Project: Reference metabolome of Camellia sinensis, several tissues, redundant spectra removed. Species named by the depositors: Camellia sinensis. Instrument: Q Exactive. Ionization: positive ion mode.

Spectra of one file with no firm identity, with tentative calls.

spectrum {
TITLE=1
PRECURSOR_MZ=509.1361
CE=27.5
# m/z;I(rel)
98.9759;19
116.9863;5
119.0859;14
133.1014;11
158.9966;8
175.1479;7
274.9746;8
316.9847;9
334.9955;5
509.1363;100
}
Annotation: Fragments with one fitting formula: 133.1014 C10H13+, 119.0859 C9H11+.

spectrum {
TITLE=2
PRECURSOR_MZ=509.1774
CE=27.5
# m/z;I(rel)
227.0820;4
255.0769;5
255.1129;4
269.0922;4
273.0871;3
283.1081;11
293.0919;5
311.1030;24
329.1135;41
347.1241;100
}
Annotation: C23H29N2O11+; most likely C23H28N2O11 as [M+H]+. No structure assigned.
Peak assignments: 255.0769 C14H11N2O3+; 269.0922 C15H13N2O3+; 283.1081 C16H15N2O3+; 311.1030 C17H15N2O4+; 329.1135 C17H17N2O5+; 347.1241 C17H19N2O6+

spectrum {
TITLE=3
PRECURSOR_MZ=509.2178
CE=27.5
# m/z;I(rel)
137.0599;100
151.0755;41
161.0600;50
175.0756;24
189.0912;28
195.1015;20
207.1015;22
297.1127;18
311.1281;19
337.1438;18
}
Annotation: C29H33O8+; most likely C29H32O8 as [M+H]+. No structure assigned.
Peak assignments: 137.0599 C8H9O2+; 151.0755 C9H11O2+; 161.0600 C10H9O2+; 175.0756 C11H11O2+; 189.0912 C12H13O2+; 195.1015 C11H15O3+; 207.1015 C12H15O3+; 297.1127 C18H17O4+; 311.1281 C19H19O4+; 337.1438 C21H21O4+
